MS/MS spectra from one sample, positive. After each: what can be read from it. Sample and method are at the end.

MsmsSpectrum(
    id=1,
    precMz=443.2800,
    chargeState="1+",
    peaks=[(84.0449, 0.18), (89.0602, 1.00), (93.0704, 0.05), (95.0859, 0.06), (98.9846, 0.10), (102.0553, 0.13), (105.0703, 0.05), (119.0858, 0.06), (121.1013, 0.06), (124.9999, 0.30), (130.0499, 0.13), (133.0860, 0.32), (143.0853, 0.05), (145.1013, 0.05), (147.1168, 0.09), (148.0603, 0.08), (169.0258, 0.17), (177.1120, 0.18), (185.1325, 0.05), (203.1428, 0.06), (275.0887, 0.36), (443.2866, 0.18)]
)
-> Fragments with one fitting formula: 147.1168 C11H15+, 145.1013 C11H13+, 130.0499 C5H8NO3+, 121.1013 C9H13+, 119.0858 C9H11+, 105.0703 C8H9+, 102.0553 C4H8NO2+, 95.0859 C7H11+, 93.0704 C7H9+, 89.0602 C4H9O2+, 84.0449 C4H6NO+. Often a marker: 89.0602 (polyethylene glycol unit), 84.0449 (glutamate or glutamine fragment); isomers are possible. Observed at 281 s.

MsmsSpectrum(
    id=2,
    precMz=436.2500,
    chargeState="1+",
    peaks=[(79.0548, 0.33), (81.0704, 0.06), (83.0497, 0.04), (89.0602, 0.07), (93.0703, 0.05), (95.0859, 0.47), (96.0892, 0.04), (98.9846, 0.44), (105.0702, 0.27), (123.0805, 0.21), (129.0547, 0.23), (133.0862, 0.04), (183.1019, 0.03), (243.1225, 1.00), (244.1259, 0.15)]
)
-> Fragments with one fitting formula: 105.0702 C8H9+, 95.0859 C7H11+, 89.0602 C4H9O2+, 81.0704 C6H9+, 79.0548 C6H7+. Observed at 281 s.

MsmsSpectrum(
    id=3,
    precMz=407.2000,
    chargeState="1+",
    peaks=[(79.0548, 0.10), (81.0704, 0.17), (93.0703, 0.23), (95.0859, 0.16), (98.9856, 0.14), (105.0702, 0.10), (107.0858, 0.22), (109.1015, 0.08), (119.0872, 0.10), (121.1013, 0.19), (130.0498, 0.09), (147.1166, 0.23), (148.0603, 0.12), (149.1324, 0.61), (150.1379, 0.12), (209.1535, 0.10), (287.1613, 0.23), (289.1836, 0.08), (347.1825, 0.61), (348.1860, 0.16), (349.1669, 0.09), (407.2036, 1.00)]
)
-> Fragments with one fitting formula: 149.1324 C11H17+, 130.0498 C5H8NO3+, 121.1013 C9H13+, 109.1015 C8H13+, 107.0858 C8H11+, 105.0702 C8H9+, 95.0859 C7H11+, 93.0703 C7H9+, 81.0704 C6H9+, 79.0548 C6H7+. Observed at 281 s.

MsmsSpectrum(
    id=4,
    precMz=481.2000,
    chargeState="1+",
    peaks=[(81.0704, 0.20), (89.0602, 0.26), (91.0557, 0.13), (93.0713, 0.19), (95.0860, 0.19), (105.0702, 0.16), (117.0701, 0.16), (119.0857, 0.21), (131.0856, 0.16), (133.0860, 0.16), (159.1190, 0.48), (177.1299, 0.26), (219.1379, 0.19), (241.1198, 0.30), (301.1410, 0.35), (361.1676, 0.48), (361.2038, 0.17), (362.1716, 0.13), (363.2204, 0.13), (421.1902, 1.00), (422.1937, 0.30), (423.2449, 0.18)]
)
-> Ion C22H34NaO10+, likely [M+Na]+ of C22H34O10; structure open. This ion alone may not settle the call. Observed at 282 s.
Peak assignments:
  m/z 363.2204 C21H31O5+
  m/z 361.2038 C21H29O5+
  m/z 361.1676 C20H25O6+
  m/z 301.1410 C16H22NaO4+
  m/z 241.1198 C14H18NaO2+
  m/z 131.0856 C10H11+
  m/z 119.0857 C9H11+
  m/z 117.0701 C9H9+
  m/z 105.0702 C8H9+
  m/z 95.0860 C7H11+
  m/z 93.0713 C7H9+
  m/z 91.0557 C7H7+
  m/z 89.0602 C4H9O2+
  m/z 81.0704 C6H9+

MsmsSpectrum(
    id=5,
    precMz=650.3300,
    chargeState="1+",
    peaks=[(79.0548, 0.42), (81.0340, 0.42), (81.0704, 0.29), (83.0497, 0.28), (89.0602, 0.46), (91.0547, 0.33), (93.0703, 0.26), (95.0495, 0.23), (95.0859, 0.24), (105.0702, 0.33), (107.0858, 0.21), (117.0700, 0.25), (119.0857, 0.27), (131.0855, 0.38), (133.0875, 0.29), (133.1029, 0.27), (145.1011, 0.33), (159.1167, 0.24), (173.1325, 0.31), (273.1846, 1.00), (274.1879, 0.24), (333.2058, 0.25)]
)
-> Fragments with one fitting formula: 145.1011 C11H13+, 131.0855 C10H11+, 119.0857 C9H11+, 117.0700 C9H9+, 107.0858 C8H11+, 105.0702 C8H9+, 95.0859 C7H11+, 93.0703 C7H9+, 91.0547 C7H7+, 89.0602 C4H9O2+, 81.0704 C6H9+, 79.0548 C6H7+. Often a marker: 91.0547 (benzyl or tropylium), 89.0602 (polyethylene glycol unit); isomers are possible. Formula candidates: C30H53NO12P+ (score 0.26, explains 96%). Observed at 283 s.

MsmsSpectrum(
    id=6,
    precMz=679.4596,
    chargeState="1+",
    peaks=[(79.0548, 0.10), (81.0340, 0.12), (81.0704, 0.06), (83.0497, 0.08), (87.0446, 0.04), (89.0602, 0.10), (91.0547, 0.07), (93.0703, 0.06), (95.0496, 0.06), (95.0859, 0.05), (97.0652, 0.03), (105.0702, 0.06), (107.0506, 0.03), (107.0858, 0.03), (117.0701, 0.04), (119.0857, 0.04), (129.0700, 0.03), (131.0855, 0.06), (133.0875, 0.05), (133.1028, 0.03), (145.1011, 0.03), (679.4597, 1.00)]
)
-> [M+Na]+ of C33H68O12; best candidate, uncertain: PPG (11), CC(O)COC(C)COC(C)COC(C)COC(C)COC(C)COC(C)COC(C)COC(C)COC(C)COC(C)CO. Class: Organooxygen compounds. This ion alone may not settle the call. Observed at 286 s.
Peak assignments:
  m/z 679.4597 C33H68NaO12+ precursor
  m/z 145.1011 C11H13+
  m/z 131.0855 C10H11+
  m/z 129.0700 C10H9+
  m/z 119.0857 C9H11+
  m/z 117.0701 C9H9+
  m/z 107.0858 C8H11+
  m/z 107.0506 C7H7O+
  m/z 105.0702 C8H9+
  m/z 97.0652 C6H9O+
  m/z 95.0859 C7H11+
  m/z 95.0496 C6H7O+
  m/z 93.0703 C7H9+
  m/z 91.0547 C7H7+
  m/z 89.0602 C4H9O2+
  m/z 87.0446 C4H7O2+
  m/z 83.0497 C5H7O+
  m/z 81.0704 C6H9+
  m/z 81.0340 C5H5O+
  m/z 79.0548 C6H7+

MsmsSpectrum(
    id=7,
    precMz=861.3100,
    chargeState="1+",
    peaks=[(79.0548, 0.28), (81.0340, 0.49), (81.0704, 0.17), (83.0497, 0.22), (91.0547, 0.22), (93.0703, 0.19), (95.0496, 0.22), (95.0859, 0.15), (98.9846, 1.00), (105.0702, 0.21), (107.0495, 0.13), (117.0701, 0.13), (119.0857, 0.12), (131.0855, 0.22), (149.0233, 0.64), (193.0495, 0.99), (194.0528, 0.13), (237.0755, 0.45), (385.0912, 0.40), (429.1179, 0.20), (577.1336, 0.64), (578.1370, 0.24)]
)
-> Fragments with one fitting formula: 131.0855 C10H11+, 119.0857 C9H11+, 117.0701 C9H9+, 105.0702 C8H9+, 95.0859 C7H11+, 93.0703 C7H9+, 91.0547 C7H7+, 81.0704 C6H9+, 79.0548 C6H7+. Often a marker: 91.0547 (benzyl or tropylium); isomers are possible. Observed at 286 s.

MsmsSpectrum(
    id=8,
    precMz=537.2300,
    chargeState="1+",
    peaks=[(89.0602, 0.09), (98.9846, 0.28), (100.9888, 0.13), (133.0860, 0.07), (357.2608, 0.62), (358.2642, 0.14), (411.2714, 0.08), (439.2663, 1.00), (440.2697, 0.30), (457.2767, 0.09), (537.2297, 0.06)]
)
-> Ion C22H42NaO11S+, likely [M+Na]+ of C22H42O11S; structure open. Class: Fatty Acyls. Observed at 288 s.
Peak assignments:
  m/z 537.2297 C22H42NaO11S+ precursor
  m/z 457.2767 C22H42NaO8+ (SO3 lost)
  m/z 439.2663 C22H40NaO7+ (H2O4S lost)
  m/z 411.2714 C21H40NaO6+
  m/z 357.2608 C18H38NaO5+
  m/z 89.0602 C4H9O2+
Chance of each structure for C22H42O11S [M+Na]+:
  10% CCCCCCCCCCOCCOCCOCCOCCOC(=O)CC(C(=O)O)S(=O)(=O)O (in silico)
  6% CCCCCCCCCCOCCOCCOCCOCCOC(=O)C(CC(=O)O)S(=O)(=O)O (in silico)
  4% O=C(CC(C(=O)O)S(=O)(=O)O)OCCCCCCCCCCCCOCCOCCOCCO
  80% other

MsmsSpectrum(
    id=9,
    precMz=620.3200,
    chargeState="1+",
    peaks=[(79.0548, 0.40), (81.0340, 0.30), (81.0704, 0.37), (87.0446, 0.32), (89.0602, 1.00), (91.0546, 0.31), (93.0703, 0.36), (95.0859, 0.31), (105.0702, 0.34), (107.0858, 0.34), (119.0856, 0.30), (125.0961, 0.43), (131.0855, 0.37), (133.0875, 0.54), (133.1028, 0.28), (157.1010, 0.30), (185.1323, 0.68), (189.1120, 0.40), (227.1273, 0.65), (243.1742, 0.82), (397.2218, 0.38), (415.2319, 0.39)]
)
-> Fragments with one fitting formula: 131.0855 C10H11+, 119.0856 C9H11+, 107.0858 C8H11+, 105.0702 C8H9+, 95.0859 C7H11+, 93.0703 C7H9+, 91.0546 C7H7+, 89.0602 C4H9O2+, 87.0446 C4H7O2+, 81.0704 C6H9+, 79.0548 C6H7+. Often a marker: 91.0546 (benzyl or tropylium), 89.0602 (polyethylene glycol unit); isomers are possible. Formula candidates: C29H51NO11P+ (score 0.21, explains 100%); C36H46NO8+ (score 0.09, explains 100%). Observed at 289 s.

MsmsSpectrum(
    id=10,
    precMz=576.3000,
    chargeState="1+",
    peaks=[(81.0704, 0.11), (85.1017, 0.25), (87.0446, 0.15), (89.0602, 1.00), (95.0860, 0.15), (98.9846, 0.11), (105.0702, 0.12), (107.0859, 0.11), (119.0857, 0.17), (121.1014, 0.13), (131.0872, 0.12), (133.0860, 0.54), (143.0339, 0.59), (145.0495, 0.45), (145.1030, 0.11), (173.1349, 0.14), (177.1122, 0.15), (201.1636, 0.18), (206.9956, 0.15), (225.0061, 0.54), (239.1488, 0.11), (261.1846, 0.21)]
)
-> Fragments with one fitting formula: 121.1014 C9H13+, 119.0857 C9H11+, 107.0859 C8H11+, 105.0702 C8H9+, 95.0860 C7H11+, 89.0602 C4H9O2+, 87.0446 C4H7O2+, 85.1017 C6H13+, 81.0704 C6H9+. Often a marker: 89.0602 (polyethylene glycol unit); isomers are possible. Formula candidates: C31H46NO7S+ (score 0.11, explains 93%). Observed at 290 s.

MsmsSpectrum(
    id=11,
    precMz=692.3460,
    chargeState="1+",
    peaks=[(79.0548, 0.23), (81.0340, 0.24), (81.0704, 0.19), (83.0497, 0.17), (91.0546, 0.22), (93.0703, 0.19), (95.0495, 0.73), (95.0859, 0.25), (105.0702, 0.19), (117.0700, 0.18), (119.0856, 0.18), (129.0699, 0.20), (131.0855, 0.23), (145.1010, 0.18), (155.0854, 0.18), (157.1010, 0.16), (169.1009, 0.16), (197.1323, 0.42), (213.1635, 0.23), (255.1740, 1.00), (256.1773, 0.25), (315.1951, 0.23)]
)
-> Fragments with one fitting formula: 131.0855 C10H11+, 129.0699 C10H9+, 119.0856 C9H11+, 117.0700 C9H9+, 105.0702 C8H9+, 95.0859 C7H11+, 93.0703 C7H9+, 91.0546 C7H7+, 81.0704 C6H9+, 79.0548 C6H7+. Often a marker: 91.0546 (benzyl or tropylium); isomers are possible. Observed at 290 s.

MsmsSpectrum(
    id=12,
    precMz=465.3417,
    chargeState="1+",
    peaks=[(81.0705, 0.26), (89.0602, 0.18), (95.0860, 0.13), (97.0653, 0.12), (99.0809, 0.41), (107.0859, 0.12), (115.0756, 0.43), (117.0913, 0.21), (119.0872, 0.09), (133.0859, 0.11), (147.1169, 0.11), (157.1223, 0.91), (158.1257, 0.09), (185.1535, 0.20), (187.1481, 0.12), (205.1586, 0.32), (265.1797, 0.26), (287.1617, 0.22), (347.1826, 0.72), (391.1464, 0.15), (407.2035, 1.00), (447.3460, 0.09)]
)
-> Ion formula C24H49O8+; adduct and structure open. This ion alone may not settle the call. Observed at 291 s.
Peak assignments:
  m/z 205.1586 C14H21O+
  m/z 187.1481 C14H19+
  m/z 185.1535 C11H21O2+
  m/z 157.1223 C9H17O2+
  m/z 147.1169 C11H15+
  m/z 117.0913 C6H13O2+
  m/z 115.0756 C6H11O2+
  m/z 107.0859 C8H11+
  m/z 99.0809 C6H11O+
  m/z 97.0653 C6H9O+
  m/z 95.0860 C7H11+
  m/z 89.0602 C4H9O2+
  m/z 81.0705 C6H9+

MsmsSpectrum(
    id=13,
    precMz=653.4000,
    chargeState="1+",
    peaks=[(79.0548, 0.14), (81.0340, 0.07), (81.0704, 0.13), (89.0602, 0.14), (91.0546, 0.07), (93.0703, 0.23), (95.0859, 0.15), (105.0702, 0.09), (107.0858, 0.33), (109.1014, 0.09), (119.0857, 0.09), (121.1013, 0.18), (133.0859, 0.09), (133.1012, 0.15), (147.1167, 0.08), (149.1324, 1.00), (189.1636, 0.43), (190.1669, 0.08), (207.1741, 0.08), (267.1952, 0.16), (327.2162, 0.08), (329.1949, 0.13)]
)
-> Fragments with one fitting formula: 121.1013 C9H13+, 119.0857 C9H11+, 109.1014 C8H13+, 107.0858 C8H11+, 105.0702 C8H9+, 95.0859 C7H11+, 93.0703 C7H9+, 91.0546 C7H7+, 89.0602 C4H9O2+, 81.0704 C6H9+, 79.0548 C6H7+. Observed at 291 s.

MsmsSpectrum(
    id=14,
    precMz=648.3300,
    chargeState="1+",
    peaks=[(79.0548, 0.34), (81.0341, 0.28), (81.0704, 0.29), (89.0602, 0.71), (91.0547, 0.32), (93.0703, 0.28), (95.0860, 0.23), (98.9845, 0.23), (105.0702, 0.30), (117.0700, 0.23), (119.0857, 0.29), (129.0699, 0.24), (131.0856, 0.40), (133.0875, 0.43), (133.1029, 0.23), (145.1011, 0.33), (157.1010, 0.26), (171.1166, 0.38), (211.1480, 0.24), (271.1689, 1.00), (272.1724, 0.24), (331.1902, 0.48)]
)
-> Fragments with one fitting formula: 131.0856 C10H11+, 129.0699 C10H9+, 119.0857 C9H11+, 117.0700 C9H9+, 105.0702 C8H9+, 95.0860 C7H11+, 93.0703 C7H9+, 91.0547 C7H7+, 89.0602 C4H9O2+, 81.0704 C6H9+, 79.0548 C6H7+. Often a marker: 91.0547 (benzyl or tropylium), 89.0602 (polyethylene glycol unit); isomers are possible. Observed at 291 s.

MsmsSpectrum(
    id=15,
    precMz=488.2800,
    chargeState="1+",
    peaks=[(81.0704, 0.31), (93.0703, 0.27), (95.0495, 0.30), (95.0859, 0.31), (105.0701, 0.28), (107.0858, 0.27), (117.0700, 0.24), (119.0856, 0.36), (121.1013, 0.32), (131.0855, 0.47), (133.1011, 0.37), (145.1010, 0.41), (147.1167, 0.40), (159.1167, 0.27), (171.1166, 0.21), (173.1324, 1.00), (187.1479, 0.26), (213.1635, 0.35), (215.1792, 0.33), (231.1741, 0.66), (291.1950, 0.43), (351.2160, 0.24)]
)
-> Fragments with one fitting formula: 131.0855 C10H11+, 121.1013 C9H13+, 119.0856 C9H11+, 117.0700 C9H9+, 107.0858 C8H11+, 105.0701 C8H9+, 95.0859 C7H11+, 93.0703 C7H9+, 81.0704 C6H9+. Formula candidates: C31H38NO4+ (score 0.37, explains 96%). Observed at 292 s.

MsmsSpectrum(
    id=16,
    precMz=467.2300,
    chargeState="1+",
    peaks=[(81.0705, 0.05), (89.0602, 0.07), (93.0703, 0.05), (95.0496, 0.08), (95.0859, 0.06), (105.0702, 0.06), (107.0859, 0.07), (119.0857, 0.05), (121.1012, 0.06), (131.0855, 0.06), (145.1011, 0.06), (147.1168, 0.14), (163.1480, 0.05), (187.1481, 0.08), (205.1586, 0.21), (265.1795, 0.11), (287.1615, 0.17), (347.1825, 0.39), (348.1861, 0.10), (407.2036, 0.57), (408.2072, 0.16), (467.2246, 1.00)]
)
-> Fragments with one fitting formula: 147.1168 C11H15+, 145.1011 C11H13+, 131.0855 C10H11+, 121.1012 C9H13+, 119.0857 C9H11+, 107.0859 C8H11+, 105.0702 C8H9+, 95.0859 C7H11+, 93.0703 C7H9+, 89.0602 C4H9O2+, 81.0705 C6H9+. Observed at 293 s.

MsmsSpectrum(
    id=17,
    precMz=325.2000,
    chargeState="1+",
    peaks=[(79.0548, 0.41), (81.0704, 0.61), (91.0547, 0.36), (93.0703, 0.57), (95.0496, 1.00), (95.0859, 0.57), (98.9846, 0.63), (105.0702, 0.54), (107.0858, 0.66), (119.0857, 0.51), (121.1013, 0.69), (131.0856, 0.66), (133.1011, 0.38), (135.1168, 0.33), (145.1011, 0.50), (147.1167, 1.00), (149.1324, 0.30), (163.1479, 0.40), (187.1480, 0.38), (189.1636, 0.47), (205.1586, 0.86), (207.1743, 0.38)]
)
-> Losses from the precursor: C6H10O5 to 163.1479. Formula candidates: C18H29O5+ (score 0.54, explains 95%). Under C18H29O5+: fragments: 207.1743 C14H23O+, 205.1586 C14H21O+, 189.1636 C14H21+, 187.1480 C14H19+, 163.1479 C12H19+, 149.1324 C11H17+, 147.1167 C11H15+, 145.1011 C11H13+, 135.1168 C10H15+, 131.0856 C10H11+, 121.1013 C9H13+, 119.0857 C9H11+, 107.0858 C8H11+, 105.0702 C8H9+, 95.0859 C7H11+, 95.0496 C6H7O+, 93.0703 C7H9+, 91.0547 C7H7+, 81.0704 C6H9+, 79.0548 C6H7+. Observed at 295 s.

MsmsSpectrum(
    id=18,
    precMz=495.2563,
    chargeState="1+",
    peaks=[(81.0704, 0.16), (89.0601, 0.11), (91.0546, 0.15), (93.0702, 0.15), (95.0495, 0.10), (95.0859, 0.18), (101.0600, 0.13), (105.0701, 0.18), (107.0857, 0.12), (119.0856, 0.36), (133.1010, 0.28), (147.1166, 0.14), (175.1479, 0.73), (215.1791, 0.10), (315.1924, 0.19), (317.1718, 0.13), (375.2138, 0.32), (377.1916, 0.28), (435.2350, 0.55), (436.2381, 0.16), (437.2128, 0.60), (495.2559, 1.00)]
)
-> Ion C24H40NaO9+, likely [M+Na]+ of C24H40O9; structure open. A better scan would help confirm this. Observed at 297 s.
Peak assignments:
  m/z 495.2559 C24H40NaO9+ precursor
  m/z 437.2128 C21H34NaO8+ (C3H6O lost)
  m/z 435.2350 C22H36NaO7+ (C2H4O2 lost)
  m/z 377.1916 C19H30NaO6+
  m/z 375.2138 C20H32NaO5+
  m/z 317.1718 C17H26NaO4+
  m/z 315.1924 C18H28NaO3+
  m/z 175.1479 C13H19+
  m/z 147.1166 C11H15+
  m/z 119.0856 C9H11+
  m/z 107.0857 C8H11+
  m/z 105.0701 C8H9+
  m/z 101.0600 C5H9O2+
  m/z 95.0859 C7H11+
  m/z 95.0495 C6H7O+
  m/z 93.0702 C7H9+
  m/z 91.0546 C7H7+
  m/z 89.0601 C4H9O2+
  m/z 81.0704 C6H9+

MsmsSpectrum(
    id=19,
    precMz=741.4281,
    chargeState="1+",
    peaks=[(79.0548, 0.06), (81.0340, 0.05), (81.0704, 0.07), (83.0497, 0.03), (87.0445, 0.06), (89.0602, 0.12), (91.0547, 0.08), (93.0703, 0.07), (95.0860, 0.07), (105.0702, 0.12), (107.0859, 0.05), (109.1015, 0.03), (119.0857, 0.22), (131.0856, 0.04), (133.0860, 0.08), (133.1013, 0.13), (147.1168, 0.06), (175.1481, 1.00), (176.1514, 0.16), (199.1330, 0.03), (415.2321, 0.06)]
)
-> Fragments with one fitting formula: 147.1168 C11H15+, 119.0857 C9H11+, 105.0702 C8H9+, 95.0860 C7H11+, 93.0703 C7H9+, 91.0547 C7H7+, 89.0602 C4H9O2+, 87.0445 C4H7O2+, 81.0704 C6H9+, 79.0548 C6H7+. Formula candidates: C35H65O16+ (score 0.36, explains 94%). Observed at 300 s.

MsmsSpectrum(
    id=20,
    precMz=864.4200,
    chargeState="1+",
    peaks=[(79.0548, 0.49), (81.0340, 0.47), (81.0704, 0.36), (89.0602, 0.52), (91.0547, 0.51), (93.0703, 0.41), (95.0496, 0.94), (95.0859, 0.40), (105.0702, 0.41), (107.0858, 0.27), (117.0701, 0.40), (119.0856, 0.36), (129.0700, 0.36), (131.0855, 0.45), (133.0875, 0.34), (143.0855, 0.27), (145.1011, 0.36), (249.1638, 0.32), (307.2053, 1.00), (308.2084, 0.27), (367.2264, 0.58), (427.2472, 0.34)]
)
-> Fragments with one fitting formula: 145.1011 C11H13+, 143.0855 C11H11+, 131.0855 C10H11+, 129.0700 C10H9+, 119.0856 C9H11+, 117.0701 C9H9+, 107.0858 C8H11+, 105.0702 C8H9+, 95.0859 C7H11+, 93.0703 C7H9+, 91.0547 C7H7+, 89.0602 C4H9O2+, 81.0704 C6H9+, 79.0548 C6H7+. Often a marker: 91.0547 (benzyl or tropylium), 89.0602 (polyethylene glycol unit); isomers are possible. Observed at 301 s.

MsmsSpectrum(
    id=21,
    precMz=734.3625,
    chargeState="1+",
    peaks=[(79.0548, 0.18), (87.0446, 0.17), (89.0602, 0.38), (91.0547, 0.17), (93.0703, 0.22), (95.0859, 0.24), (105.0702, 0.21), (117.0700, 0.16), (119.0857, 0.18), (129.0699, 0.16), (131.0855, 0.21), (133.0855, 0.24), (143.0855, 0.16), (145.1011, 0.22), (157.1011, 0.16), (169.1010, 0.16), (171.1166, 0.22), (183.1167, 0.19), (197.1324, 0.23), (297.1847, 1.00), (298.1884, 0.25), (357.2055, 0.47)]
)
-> Fragments with one fitting formula: 143.0855 C11H11+, 131.0855 C10H11+, 129.0699 C10H9+, 119.0857 C9H11+, 117.0700 C9H9+, 105.0702 C8H9+, 95.0859 C7H11+, 93.0703 C7H9+, 91.0547 C7H7+, 89.0602 C4H9O2+, 87.0446 C4H7O2+, 79.0548 C6H7+. Often a marker: 91.0547 (benzyl or tropylium), 89.0602 (polyethylene glycol unit); isomers are possible. Formula candidates: C34H56NO16+ (score 0.20, explains 100%). Observed at 301 s.

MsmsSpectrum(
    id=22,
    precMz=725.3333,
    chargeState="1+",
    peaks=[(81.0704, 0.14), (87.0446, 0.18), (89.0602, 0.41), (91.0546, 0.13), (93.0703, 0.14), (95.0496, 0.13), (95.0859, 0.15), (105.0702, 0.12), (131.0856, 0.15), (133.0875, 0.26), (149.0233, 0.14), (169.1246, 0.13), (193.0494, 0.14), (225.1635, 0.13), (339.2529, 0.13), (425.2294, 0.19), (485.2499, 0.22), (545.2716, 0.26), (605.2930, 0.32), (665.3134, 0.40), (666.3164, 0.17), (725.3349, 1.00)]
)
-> Ion formula probably C43H49O10+. Observed at 302 s.
Peak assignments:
  m/z 725.3349 C43H49O10+ precursor
  m/z 665.3134 C41H45O8+ (C2H4O2 lost)
  m/z 605.2930 C39H41O6+
  m/z 545.2716 C37H37O4+
  m/z 485.2499 C35H33O2+
  m/z 425.2294 C33H29+
  m/z 339.2529 C20H35O4+
  m/z 225.1635 C17H21+
  m/z 193.0494 C10H9O4+
  m/z 149.0233 C8H5O3+
  m/z 131.0856 C10H11+
  m/z 105.0702 C8H9+
  m/z 95.0859 C7H11+
  m/z 95.0496 C6H7O+
  m/z 93.0703 C7H9+
  m/z 91.0546 C7H7+
  m/z 87.0446 C4H7O2+
  m/z 81.0704 C6H9+

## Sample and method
Organism or sample type: Homo sapiens
Mass spectrometer: Q Exactive
Preparation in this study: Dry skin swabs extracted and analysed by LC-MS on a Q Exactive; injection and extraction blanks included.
Material: skin swab, left hip (dry swab)
Time: 6 days since placement
Clinical group: post rupture
Title: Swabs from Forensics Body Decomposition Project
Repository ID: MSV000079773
